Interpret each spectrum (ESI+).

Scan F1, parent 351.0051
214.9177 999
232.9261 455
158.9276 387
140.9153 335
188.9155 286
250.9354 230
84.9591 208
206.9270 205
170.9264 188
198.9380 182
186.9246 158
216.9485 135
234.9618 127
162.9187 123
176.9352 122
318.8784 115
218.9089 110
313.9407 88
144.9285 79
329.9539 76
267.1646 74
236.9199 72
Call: Likely inorganic or metal-containing ion. Retention 0.2 min.

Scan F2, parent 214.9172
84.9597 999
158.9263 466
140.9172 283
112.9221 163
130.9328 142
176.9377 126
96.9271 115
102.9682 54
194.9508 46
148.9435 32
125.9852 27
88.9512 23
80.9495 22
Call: Likely inorganic or metal-containing ion. Retention 0.2 min.

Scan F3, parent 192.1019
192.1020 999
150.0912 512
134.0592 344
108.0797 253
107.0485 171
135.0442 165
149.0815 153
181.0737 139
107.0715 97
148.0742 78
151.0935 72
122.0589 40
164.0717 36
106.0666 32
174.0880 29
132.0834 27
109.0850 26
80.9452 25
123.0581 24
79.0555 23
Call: Ion formula probably C11H14NO2+. This spectrum alone may not be enough to confirm it. Retention 3.2 min.
Assigned peaks: 107.0485: C7H7O+ (loss of C4H7NO) | 108.0797: C7H10N+ (loss of C4H4O2) | 122.0589: C7H8NO+ (loss of C4H6O) | 134.0592: C8H8NO+ (loss of C3H6O) | 135.0442: C8H7O2+ (loss of C3H7N) | 150.0912: C9H12NO+ (loss of C2H2O) | 192.1020: C11H14NO2+ (precursor)

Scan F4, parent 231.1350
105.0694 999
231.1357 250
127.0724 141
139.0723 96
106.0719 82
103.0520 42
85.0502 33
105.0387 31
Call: [M+H]+ of C11H14N6; best candidate, uncertain: 2-N-[(2-methylphenyl)methyl]-1,3,5-triazine-2,4,6-triamine, Cc1ccccc1CNc1nc(N)nc(N)n1. Likely class: Benzene and substituted derivatives. Retention 3.6 min.
Ranked candidates for C11H14N6 [M+H]+: 2-N-[(2-methylphenyl)methyl]-1,3,5-triazine-2,4,6-triamine, Cc1ccccc1CNc1nc(N)nc(N)n1 50% | 2-N-[(4-methylphenyl)methyl]-1,3,5-triazine-2,4,6-triamine, Cc1ccc(CNc2nc(N)nc(N)n2)cc1 4% | something else 46%

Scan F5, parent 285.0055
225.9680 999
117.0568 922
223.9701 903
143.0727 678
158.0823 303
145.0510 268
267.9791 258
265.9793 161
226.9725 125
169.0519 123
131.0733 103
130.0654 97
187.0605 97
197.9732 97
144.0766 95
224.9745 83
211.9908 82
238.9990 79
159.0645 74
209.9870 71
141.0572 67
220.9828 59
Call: Likely metal adduct ion. Retention 3.6 min.

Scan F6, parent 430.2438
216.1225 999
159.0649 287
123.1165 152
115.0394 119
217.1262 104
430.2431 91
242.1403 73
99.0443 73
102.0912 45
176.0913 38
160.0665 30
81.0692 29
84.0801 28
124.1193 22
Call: Likely COC(=O)CCC(=O)OCCN1C(C)(C)CC(OC(=O)CCC(=O)OC)CC1(C)C (C21H35NO8, [M+H]+). Likely class: Carboxylic acids and derivatives. Retention 4.0 min.
Ranked candidates for C21H35NO8 [M+H]+: COC(=O)CCC(=O)OCCN1C(C)(C)CC(OC(=O)CCC(=O)OC)CC1(C)C 78% | something else 22%
Assigned peaks: 99.0443: C5H7O2+ | 102.0912: C5H12NO+ | 115.0394: C5H7O3+ (*C(=O)CCC(=O)OC) | 123.1165: C9H15+ | 159.0649: C7H11O4+ (*CCOC(=O)CCC(=O)OC) | 216.1225: C10H18NO4+ | 430.2431: C21H36NO8+ (precursor)

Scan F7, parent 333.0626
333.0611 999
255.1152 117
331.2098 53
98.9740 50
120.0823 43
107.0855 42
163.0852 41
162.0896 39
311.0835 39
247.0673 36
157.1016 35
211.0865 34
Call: Composition C12H14N4NaO4S+; not identified further. Another ion of the same compound would help confirm this. Retention 4.5 min.

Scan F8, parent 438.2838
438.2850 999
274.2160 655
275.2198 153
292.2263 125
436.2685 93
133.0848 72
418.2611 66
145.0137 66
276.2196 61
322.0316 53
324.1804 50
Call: Ion formula probably C24H40NO6+. Retention 4.7 min.
Assigned peaks: 145.0137: C5H5O5+ | 274.2160: C18H28NO+ (loss of C6H12O5) | 292.2263: C18H30NO2+ (loss of C6H10O4) | 324.1804: C17H26NO5+ (loss of C7H14O) | 438.2850: C24H40NO6+ (precursor)

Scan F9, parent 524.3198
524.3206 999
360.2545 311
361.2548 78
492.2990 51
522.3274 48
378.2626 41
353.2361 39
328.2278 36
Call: Ion formula probably C28H46NO8+. Retention 5.0 min.
Assigned peaks: 328.2278: C21H30NO2+ (loss of C7H16O6) | 360.2545: C22H34NO3+ (loss of C6H12O5) | 378.2626: C22H36NO4+ (loss of C6H10O4) | 524.3206: C28H46NO8+ (precursor)

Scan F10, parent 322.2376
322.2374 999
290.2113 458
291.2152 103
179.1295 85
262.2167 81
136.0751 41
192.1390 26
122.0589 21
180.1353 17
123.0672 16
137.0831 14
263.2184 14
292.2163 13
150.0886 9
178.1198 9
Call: [M+H]+ of C19H31NO3; a weak lead is methyl 12-(5-hydroxy-6-methyl-2-pyridinyl)dodecanoate, COC(=O)CCCCCCCCCCCc1ccc(O)c(C)n1 or something close to it. Retention 5.4 min.
Ranked candidates for C19H31NO3 [M+H]+: methyl 12-(5-hydroxy-6-methyl-2-pyridinyl)dodecanoate, COC(=O)CCCCCCCCCCCc1ccc(O)c(C)n1 27% | something else 73%
Assigned peaks: 122.0589: C7H8NO+ | 136.0751: C8H10NO+ (loss of C11H22O2) | 179.1295: C11H17NO+• | 262.2167: C17H28NO+ (loss of C2H4O2) | 290.2113: C18H28NO2+ (loss of CH4O) | 322.2374: C19H32NO3+ (precursor)

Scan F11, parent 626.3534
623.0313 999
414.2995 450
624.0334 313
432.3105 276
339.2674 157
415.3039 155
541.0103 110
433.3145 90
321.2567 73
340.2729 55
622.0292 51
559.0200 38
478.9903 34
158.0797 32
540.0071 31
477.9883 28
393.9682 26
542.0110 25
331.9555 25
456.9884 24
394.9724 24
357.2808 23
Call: Likely formula C32H51NO11 ([M+H]+, ion C32H52NO11+). Some main peaks are unassigned, so the spectrum may be mixed. Retention 5.4 min.

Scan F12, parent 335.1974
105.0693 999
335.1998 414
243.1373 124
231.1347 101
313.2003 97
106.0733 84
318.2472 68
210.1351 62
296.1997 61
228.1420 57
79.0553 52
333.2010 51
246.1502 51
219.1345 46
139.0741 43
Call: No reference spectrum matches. Tentative formulas, best first: C18H27N2O4+ (60% of fragment height). Fragments with one fitting formula: 105.0693 C8H9+. Retention 5.5 min.

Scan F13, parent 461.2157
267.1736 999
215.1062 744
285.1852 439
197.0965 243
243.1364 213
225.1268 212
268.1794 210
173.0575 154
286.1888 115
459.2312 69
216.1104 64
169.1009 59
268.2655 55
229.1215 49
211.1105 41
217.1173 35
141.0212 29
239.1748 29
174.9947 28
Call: Likely formula C25H32O8 ([M+H]+, ion C25H33O8+). Retention 5.7 min.
Assigned peaks: 169.1009: C13H13+ | 197.0965: C14H13O+ | 211.1105: C15H15O+ | 215.1062: C14H15O2+ | 225.1268: C16H17O+ | 229.1215: C15H17O2+ | 243.1364: C16H19O2+ | 267.1736: C19H23O+ (loss of C6H10O7) | 285.1852: C19H25O2+ (loss of C6H8O6)

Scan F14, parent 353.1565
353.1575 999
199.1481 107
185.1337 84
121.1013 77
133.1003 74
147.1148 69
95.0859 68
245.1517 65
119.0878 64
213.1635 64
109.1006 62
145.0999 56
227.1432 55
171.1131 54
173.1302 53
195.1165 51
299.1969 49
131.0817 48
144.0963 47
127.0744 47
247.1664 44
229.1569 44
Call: Ion formula probably C16H26NaO7+. Retention 5.8 min.
Assigned peaks: 95.0859: C7H11+ | 109.1006: C8H13+ | 121.1013: C9H13+ | 127.0744: C7H11O2+ | 133.1003: C10H13+ | 145.0999: C11H13+ | 195.1165: C15H15+ (loss of CH11NaO7) | 199.1481: C15H19+ (loss of CH7NaO7) | 229.1569: C14H22NaO+ (loss of C2H4O6) | 245.1517: C14H22NaO2+ (loss of C2H4O5) | 247.1664: C14H24NaO2+ (loss of C2H2O5) | 353.1575: C16H26NaO7+ (precursor)

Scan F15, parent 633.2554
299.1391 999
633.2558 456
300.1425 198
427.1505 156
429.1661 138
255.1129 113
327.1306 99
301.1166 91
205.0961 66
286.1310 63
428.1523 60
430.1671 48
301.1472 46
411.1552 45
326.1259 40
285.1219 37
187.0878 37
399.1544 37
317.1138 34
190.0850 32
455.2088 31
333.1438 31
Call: Ion formula probably C33H37N4O9+. Retention 5.8 min.
Assigned peaks: 205.0961: C11H13N2O2+ | 255.1129: C15H15N2O2+ | 299.1391: C17H19N2O3+ | 301.1166: C16H17N2O4+ | 633.2558: C33H37N4O9+ (precursor)

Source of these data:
Sample origin: Homo sapiens
Instrument: maXis
Preparation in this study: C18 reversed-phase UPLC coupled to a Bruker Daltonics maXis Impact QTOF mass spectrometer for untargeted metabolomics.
Method: C18 RP-UPLC, Bruker maXis Impact
Title: ONR Fecal match - ONR Plasma match
